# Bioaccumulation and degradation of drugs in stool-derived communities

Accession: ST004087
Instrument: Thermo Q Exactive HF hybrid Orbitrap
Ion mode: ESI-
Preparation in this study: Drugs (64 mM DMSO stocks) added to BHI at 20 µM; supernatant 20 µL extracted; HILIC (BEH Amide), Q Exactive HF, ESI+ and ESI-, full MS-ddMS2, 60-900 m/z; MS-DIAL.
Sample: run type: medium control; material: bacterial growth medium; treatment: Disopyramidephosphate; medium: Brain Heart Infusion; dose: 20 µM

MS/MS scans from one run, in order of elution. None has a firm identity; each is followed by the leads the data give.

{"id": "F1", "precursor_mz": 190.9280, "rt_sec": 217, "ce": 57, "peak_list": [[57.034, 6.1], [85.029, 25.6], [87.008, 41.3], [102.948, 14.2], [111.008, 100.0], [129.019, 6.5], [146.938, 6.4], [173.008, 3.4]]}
Reads as inorganic or metal-containing ion. A better scan would help confirm this. The spectrum may be mixed.

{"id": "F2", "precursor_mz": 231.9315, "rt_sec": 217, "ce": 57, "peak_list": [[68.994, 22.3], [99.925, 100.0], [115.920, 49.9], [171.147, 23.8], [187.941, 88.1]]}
Reads as inorganic or metal-containing ion.

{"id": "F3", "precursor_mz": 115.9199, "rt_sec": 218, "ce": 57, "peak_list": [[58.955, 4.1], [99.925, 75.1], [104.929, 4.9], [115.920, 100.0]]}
Reads as inorganic or metal-containing ion. A better scan would help confirm this. The spectrum may be mixed.

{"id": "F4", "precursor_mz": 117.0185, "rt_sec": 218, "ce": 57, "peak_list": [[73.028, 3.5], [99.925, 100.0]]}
The ion is C4H5O4-. The spectrum may be mixed.

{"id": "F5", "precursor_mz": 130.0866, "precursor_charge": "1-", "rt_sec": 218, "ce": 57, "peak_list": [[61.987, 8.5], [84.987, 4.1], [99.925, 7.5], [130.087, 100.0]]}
Tentative composition C6H12NO2-.

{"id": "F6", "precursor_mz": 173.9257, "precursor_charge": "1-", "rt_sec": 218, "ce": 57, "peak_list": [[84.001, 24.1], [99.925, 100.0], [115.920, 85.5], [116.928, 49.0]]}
Reads as metal adduct ion.

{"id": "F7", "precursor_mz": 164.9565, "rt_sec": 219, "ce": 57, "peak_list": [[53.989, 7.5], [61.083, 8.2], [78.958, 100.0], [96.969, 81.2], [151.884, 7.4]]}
Reads as inorganic or metal-containing ion.

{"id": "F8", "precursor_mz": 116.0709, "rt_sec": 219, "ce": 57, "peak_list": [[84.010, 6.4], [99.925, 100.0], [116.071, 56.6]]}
The ion is C5H10NO2-. A better scan would help confirm this. The spectrum may be mixed.

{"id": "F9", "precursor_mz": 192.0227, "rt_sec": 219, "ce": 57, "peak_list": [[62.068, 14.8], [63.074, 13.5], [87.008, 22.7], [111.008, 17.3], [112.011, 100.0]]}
The ion is C6H7O7-. The selected precursor is its M+1 isotope peak.

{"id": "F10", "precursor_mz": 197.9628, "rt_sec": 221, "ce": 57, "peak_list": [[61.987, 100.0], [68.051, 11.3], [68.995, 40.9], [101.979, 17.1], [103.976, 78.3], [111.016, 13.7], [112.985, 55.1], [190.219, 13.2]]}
Probably not a sample metabolite as such: salt cluster ion, C2NO5F3Na-.

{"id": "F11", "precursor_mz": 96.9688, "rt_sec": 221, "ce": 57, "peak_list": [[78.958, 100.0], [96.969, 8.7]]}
Reads as inorganic or metal-containing ion.

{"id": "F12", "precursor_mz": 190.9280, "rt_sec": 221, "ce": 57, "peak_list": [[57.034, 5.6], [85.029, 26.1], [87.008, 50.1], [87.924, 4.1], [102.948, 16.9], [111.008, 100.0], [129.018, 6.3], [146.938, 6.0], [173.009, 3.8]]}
Reads as inorganic or metal-containing ion. A better scan would help confirm this. The spectrum may be mixed.

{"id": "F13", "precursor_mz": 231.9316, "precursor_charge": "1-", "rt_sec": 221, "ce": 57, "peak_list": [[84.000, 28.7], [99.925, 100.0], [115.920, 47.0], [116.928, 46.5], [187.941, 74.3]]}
Reads as inorganic or metal-containing ion.

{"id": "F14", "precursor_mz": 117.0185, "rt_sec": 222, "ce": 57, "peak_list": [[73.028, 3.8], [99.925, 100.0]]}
The ion is C4H5O4-. The spectrum may be mixed.

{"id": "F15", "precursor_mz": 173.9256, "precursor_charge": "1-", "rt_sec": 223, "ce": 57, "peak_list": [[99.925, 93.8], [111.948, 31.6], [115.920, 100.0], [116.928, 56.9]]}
Reads as metal adduct ion.

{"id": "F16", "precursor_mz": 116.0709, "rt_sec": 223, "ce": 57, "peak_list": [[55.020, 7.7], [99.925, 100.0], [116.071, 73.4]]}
The ion is C5H10NO2-. A better scan would help confirm this. The spectrum may be mixed.

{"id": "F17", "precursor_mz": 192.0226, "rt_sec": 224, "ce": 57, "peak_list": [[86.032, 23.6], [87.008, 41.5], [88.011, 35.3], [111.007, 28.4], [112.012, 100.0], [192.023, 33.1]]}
The ion is C6H7O7-. The selected precursor is its M+1 isotope peak.

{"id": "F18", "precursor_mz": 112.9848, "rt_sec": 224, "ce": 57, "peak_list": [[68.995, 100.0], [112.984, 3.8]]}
[M-H]- of C2HF3O2; best candidate, uncertain: Trifluoroacetic acid, O=C(O)C(F)(F)F. Likely class: Carboxylic acids and derivatives.
Structure candidates for C2HF3O2 [M-H]-, most likely first: Trifluoroacetic acid, O=C(O)C(F)(F)F, p=60%; other, p=40%
Assigned peaks: m/z 112.984 C2F3O2- (precursor); m/z 68.995 CF3- loss of CO2

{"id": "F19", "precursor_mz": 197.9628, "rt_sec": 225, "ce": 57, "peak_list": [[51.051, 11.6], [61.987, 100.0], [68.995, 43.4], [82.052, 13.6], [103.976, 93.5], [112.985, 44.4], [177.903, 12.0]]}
Probably not a sample metabolite as such: salt cluster ion, C2NO5F3Na-.

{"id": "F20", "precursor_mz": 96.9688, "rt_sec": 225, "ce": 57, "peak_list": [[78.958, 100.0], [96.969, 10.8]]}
Tentative composition CH2ClO3-. A better scan would help confirm this.
Assigned peaks: m/z 96.969 CH2ClO3- (precursor); m/z 78.958 CClO2- loss of H2O

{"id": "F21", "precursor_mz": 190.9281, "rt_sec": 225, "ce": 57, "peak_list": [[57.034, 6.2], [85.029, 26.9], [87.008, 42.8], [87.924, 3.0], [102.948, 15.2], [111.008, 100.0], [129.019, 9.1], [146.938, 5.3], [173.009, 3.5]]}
Reads as inorganic or metal-containing ion. A better scan would help confirm this. The spectrum may be mixed.

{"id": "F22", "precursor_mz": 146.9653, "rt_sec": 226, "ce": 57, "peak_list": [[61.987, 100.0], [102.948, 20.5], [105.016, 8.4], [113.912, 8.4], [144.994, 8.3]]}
Reads as inorganic or metal-containing ion. The spectrum may be mixed.

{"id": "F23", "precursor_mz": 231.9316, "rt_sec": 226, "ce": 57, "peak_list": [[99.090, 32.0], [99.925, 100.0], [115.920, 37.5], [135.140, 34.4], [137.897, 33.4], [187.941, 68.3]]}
Reads as inorganic or metal-containing ion.

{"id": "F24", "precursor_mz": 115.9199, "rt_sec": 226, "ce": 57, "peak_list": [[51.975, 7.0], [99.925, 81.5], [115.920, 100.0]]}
Reads as inorganic or metal-containing ion. A better scan would help confirm this. The spectrum may be mixed.

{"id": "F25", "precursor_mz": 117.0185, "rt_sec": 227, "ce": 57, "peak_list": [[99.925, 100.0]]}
The ion is C4H5O4-. The spectrum may be mixed.

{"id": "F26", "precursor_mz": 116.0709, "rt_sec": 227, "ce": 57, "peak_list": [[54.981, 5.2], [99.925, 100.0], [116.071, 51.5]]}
The ion is C5H10NO2-. A better scan would help confirm this. The spectrum may be mixed.

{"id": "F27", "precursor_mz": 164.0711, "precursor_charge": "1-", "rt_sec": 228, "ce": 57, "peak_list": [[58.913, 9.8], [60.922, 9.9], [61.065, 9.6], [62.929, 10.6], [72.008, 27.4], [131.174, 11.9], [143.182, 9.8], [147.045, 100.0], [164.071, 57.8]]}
[M-H]- of C9H11NO2; best candidate, uncertain: Phenylalanine, NC(Cc1ccccc1)C(=O)O. Likely class: Carboxylic acids and derivatives.
Structure candidates for C9H11NO2 [M-H]-, most likely first: Phenylalanine, NC(Cc1ccccc1)C(=O)O, p=51%; other, p=49%
Assigned peaks: m/z 164.071 C9H10NO2- (precursor); m/z 147.045 C9H7O2- loss of NH3; m/z 72.008 C2H2NO2- loss of C7H8
